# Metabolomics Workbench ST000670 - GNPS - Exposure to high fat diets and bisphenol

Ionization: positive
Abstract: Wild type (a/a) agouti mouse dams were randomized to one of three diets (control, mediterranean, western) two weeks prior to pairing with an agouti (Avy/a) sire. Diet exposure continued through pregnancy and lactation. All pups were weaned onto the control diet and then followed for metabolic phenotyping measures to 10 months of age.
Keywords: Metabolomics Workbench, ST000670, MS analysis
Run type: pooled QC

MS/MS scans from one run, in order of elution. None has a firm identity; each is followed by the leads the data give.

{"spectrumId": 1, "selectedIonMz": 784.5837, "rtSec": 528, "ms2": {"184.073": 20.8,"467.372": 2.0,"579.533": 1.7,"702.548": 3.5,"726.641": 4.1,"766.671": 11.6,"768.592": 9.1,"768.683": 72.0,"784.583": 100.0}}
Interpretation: Ion formula C44H83NO8P+; adduct and structure open.

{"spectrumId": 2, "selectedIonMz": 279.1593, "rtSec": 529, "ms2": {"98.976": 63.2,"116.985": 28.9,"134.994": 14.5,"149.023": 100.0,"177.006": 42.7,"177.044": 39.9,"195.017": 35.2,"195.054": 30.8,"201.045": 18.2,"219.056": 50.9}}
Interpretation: Ion C16H23O4+, likely [M+H]+ of C16H22O4; structure open. Some main peaks are unassigned, so the spectrum may be mixed.

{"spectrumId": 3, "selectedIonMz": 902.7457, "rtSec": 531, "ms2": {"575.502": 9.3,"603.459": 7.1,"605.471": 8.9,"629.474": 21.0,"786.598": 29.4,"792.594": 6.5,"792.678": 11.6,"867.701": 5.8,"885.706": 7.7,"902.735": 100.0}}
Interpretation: Ion formula probably C55H100NO8+. A better scan would help confirm this.

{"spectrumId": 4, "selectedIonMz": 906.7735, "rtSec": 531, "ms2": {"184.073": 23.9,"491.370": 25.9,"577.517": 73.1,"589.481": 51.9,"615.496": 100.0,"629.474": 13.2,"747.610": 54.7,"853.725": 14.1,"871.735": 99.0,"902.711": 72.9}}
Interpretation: Ion formula C55H104NO8+; adduct and structure open. (p = 0.99).
Peaks: m/z 184.073 C9H12O4+• | m/z 491.370 C37H47+ | m/z 577.517 C37H69O4+ | m/z 589.481 C37H65O5+ | m/z 747.610 C46H83O7+ | m/z 853.725 C55H97O6+ loss of 2 H2O + NH3 | m/z 871.735 C55H99O7+ loss of H2O + NH3

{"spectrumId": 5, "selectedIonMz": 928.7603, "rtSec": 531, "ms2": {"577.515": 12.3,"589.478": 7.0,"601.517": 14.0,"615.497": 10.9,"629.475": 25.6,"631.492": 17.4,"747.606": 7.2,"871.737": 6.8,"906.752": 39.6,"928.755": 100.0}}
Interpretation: Ion formula C55H103NNaO8+; adduct and structure open. This ion alone may not settle the call. (p = 0.94).
Peaks: m/z 577.515 C35H70NaO4+ | m/z 589.478 C35H66NaO5+ | m/z 629.475 C37H66NaO6+ | m/z 747.606 C45H81NO7+• | m/z 928.755 C55H103NNaO8+ (precursor)

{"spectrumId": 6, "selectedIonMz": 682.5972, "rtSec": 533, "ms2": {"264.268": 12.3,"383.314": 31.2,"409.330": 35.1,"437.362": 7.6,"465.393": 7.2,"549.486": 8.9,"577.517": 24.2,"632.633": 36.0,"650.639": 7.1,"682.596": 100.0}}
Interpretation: Ion formula C41H80NO6+; adduct and structure open. Likely class: Glycerolipids. A better scan would help confirm this. (p = 0.96).
Peaks: m/z 264.268 C18H34N+ | m/z 383.314 C23H43O4+ | m/z 409.330 C25H45O4+ | m/z 437.362 C27H49O4+ | m/z 465.393 C29H53O4+ | m/z 549.486 C35H65O4+ | m/z 577.517 C37H69O4+ | m/z 682.596 C41H80NO6+ (precursor)

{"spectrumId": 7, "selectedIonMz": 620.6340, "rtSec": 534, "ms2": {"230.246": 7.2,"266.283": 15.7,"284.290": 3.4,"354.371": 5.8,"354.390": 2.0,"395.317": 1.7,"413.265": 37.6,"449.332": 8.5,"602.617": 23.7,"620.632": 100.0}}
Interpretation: Ion formula probably C41H82NO2+. A better scan would help confirm this.

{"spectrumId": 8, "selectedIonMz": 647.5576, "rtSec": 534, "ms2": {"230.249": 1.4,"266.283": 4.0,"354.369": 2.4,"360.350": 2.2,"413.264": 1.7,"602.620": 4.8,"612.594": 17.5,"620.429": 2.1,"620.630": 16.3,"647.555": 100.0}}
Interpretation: Ion formula C39H76NaO5+; adduct and structure open. A better scan would help confirm this.

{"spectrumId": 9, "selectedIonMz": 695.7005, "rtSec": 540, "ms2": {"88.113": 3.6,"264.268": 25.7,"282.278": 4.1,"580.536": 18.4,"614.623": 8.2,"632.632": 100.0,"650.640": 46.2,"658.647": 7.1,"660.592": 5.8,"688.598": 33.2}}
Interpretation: Ion formula probably C44H91N2O3+. (p = 0.69).
Peaks: m/z 264.268 C18H34N+ | m/z 282.278 C18H36NO+ | m/z 614.623 C42H80NO+ loss of C2H11NO2 | m/z 632.632 C42H82NO2+ loss of C2H9NO

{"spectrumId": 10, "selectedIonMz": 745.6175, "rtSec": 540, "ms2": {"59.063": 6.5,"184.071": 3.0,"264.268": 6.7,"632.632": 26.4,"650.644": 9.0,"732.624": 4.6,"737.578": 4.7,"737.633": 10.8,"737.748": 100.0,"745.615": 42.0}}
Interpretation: Ion formula probably C42H86N2O6P+. Some main peaks are unassigned, so the spectrum may be mixed.

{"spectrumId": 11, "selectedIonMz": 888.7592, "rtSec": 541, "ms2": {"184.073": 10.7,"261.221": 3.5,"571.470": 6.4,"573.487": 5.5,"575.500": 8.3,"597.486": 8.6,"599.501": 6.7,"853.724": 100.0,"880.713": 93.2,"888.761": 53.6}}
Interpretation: Ion formula probably C55H102NO7+.
Peaks: m/z 184.073 C9H12O4+• | m/z 571.470 C37H63O4+ | m/z 573.487 C37H65O4+ | m/z 599.501 C39H67O4+ | m/z 853.724 C55H97O6+ loss of H2O + NH3 | m/z 888.761 C55H102NO7+ (precursor)

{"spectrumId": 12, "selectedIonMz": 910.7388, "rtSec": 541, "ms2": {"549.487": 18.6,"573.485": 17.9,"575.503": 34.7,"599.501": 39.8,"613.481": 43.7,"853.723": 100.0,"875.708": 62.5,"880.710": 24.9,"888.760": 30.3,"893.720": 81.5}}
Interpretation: Ion formula probably C55H101NNaO7+. This ion alone may not settle the call. (p = 0.66).
Peaks: m/z 853.723 C53H98NaO6+ loss of C2H3NO | m/z 880.710 C54H97NaO7+• | m/z 893.720 C55H98NaO7+ loss of NH3

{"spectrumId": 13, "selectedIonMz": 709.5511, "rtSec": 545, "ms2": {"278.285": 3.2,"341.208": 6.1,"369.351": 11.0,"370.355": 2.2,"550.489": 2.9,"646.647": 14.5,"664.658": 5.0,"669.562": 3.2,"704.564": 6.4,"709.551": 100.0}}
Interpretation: Ion formula C47H74NaO3+; adduct and structure open. This ion alone may not settle the call.

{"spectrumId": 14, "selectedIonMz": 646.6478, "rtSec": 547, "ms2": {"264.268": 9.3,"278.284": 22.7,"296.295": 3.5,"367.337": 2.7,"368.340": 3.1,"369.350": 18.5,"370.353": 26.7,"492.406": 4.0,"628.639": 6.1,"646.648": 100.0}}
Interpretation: Ion formula C43H84NO2+; adduct and structure open.

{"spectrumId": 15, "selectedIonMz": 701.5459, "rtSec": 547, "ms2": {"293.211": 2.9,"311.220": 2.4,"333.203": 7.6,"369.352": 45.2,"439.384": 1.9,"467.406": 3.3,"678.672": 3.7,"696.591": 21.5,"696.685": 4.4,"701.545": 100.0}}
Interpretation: Ion C45H74NaO4+, likely [M+Na]+ of C45H74O4; structure open. Likely class: Steroids and steroid derivatives. This ion alone may not settle the call. (p = 0.83).
Peaks: m/z 293.211 C18H29O3+ | m/z 333.203 C18H30NaO4+ | m/z 467.406 C27H56NaO4+ | m/z 701.545 C45H74NaO4+ (precursor)

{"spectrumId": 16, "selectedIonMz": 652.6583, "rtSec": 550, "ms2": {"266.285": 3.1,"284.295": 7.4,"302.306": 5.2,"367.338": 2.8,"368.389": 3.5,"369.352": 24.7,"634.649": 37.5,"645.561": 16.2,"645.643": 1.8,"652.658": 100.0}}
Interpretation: Ion C42H86NO3+, likely [M+H]+ of C42H85NO3; structure open. Likely class: Sphingolipids. (p = 0.99).
Peaks: m/z 266.285 C18H36N+ | m/z 284.295 C18H38NO+ | m/z 302.306 C18H40NO2+ | m/z 368.389 C24H50NO+ | m/z 634.649 C42H84NO2+ loss of H2O | m/z 652.658 C42H86NO3+ (precursor)

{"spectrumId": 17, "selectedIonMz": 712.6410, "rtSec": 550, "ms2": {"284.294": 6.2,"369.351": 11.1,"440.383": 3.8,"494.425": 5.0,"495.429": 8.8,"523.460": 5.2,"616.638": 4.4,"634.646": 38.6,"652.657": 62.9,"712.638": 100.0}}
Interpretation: Candidate ion formulas, none certain: C43H86NO6+, score 0.49.

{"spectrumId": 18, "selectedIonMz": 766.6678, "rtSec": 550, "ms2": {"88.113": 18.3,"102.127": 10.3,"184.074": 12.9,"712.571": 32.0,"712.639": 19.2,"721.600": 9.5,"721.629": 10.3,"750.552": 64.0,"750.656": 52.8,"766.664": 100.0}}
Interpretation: Neutral losses: 3 H2O to 712.639. Fragments with one fitting formula: 102.127 C6H16N+.

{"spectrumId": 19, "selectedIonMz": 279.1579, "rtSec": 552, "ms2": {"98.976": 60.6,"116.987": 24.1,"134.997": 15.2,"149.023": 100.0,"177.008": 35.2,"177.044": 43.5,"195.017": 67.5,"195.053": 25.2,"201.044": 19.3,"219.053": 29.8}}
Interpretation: Ion C16H23O4+, likely [M+H]+ of C16H22O4; structure open. Some main peaks are unassigned, so the spectrum may be mixed.

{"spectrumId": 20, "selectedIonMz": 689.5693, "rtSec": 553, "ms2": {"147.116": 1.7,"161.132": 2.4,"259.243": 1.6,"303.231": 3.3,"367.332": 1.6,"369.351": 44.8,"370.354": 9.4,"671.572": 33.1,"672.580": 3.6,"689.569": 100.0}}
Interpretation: Ion C43H77O6+, likely [M+H]+ of C43H76O6; structure open. (p = 0.76).
Peaks: m/z 161.132 C12H17+ | m/z 303.231 C20H31O2+ | m/z 369.351 C27H45+ | m/z 689.569 C43H77O6+ (precursor)

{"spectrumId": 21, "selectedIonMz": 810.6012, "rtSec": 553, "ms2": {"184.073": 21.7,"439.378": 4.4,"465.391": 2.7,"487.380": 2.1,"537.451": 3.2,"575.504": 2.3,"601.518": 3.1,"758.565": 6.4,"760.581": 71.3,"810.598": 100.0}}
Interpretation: Ion formula C46H85NO8P+; adduct and structure open.

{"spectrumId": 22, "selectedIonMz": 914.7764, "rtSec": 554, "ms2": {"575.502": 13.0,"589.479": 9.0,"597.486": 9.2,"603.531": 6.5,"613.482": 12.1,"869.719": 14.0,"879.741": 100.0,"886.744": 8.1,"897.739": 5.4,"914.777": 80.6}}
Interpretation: Ion formula probably C57H104NO7+. (p = 0.56).
Peaks: m/z 575.502 C37H67O4+ | m/z 597.486 C39H65O4+ | m/z 613.482 C39H65O5+ | m/z 869.719 C55H97O7+ loss of C2H7N | m/z 879.741 C57H99O6+ loss of H2O + NH3 | m/z 914.777 C57H104NO7+ (precursor)

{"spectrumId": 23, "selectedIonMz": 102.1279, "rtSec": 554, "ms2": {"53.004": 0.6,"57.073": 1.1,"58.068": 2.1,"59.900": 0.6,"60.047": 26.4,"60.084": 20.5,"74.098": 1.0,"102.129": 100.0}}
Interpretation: Ion formula probably C6H16N+.

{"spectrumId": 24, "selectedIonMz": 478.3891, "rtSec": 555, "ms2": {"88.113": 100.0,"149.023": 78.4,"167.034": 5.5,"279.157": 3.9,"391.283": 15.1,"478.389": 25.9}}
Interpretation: Ion formula probably C29H52NO4+.

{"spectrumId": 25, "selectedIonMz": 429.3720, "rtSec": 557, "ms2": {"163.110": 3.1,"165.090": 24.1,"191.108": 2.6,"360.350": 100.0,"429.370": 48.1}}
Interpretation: Ion formula probably C29H49O2+. This spectrum alone may not be enough to confirm it. Some main peaks are unassigned, so the spectrum may be mixed.

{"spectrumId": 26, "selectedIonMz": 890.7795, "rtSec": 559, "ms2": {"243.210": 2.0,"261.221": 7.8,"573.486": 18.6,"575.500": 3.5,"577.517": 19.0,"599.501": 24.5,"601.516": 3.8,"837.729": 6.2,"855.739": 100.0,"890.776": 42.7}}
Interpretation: Ion formula C55H104NO7+; adduct and structure open.

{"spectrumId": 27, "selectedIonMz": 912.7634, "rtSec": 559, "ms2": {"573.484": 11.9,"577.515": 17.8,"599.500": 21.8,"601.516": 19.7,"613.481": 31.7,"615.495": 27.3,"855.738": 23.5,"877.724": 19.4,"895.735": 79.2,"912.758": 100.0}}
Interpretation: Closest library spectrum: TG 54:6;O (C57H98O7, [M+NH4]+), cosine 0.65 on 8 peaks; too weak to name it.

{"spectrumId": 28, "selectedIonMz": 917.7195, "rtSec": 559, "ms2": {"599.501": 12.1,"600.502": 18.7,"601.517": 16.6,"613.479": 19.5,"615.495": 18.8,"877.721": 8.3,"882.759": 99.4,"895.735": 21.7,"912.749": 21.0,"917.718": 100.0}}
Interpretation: Ion formula probably C57H98NaO7+. This ion alone may not settle the call.

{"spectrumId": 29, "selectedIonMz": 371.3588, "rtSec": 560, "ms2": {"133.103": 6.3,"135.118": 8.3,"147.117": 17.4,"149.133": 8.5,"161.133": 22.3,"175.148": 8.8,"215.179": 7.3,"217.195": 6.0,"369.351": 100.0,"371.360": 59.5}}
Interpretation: Fragments with one fitting formula: 161.133 C12H17+, 149.133 C11H17+, 147.117 C11H15+, 135.118 C10H15+.

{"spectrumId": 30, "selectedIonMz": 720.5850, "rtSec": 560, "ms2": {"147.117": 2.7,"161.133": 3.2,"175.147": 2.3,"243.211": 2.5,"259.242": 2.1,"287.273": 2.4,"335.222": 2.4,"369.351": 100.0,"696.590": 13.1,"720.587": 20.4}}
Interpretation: [M+NH4]+ of C47H74O4; a weak lead is CCCCCC(O)C=CC1C(=O)C=CC1CC=CCCCC(=O)OC1CCC2(C)C(=CCC3C2CCC2(C)C(C(C)CCCC(C)C)CCC32)C1 or something close to it. Likely class: Steroids and steroid derivatives. (p = 0.52).
Peaks: m/z 369.351 C27H45+ | m/z 720.587 C47H78NO4+ (precursor)
Candidates for C47H74O4 [M+NH4]+, with the chance of each: CCCCCC(O)C=CC1C(=O)C=CC1CC=CCCCC(=O)OC1CCC2(C)C(=CCC3C2CCC2(C)C(C(C)CCCC(C)C)CCC32)C1 0.36 | none of these 0.64

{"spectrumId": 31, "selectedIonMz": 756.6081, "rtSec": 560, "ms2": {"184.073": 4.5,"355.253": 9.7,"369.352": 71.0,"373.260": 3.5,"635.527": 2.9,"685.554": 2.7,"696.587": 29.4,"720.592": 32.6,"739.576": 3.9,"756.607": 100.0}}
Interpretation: Neutral losses: 2 H2O to 720.592, C2H4O2 to 696.587.

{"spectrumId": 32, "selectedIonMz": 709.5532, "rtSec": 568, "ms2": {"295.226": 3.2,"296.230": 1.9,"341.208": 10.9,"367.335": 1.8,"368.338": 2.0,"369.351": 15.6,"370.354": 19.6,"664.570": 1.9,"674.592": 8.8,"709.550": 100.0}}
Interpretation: Ion formula probably C47H74NaO3+. This ion alone may not settle the call.

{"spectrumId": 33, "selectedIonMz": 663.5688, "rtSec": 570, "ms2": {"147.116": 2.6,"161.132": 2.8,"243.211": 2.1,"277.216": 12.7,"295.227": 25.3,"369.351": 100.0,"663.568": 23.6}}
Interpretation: Ion C45H75O3+, likely [M+H]+ of C45H74O3; structure open. (p = 1.00).
Peaks: m/z 277.216 C18H29O2+ | m/z 295.227 C18H31O3+ | m/z 369.351 C27H45+ | m/z 663.568 C45H75O3+ (precursor)
Candidates for C45H74O3 [M+H]+, with the chance of each: CCCCCc1oc(CCCCCCC(=O)OC2CCC3(C)C(=CCC4C3CCC3(C)C(C(C)CCCC(C)C)CCC43)C2)c(C)c1C 0.14 | none of these 0.86

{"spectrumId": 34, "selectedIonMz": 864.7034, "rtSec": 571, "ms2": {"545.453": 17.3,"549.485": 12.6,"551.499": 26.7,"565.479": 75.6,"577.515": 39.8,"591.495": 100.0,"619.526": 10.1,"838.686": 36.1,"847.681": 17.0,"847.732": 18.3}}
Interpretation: Ion formula probably C55H94NO6+. A better scan would help confirm this.
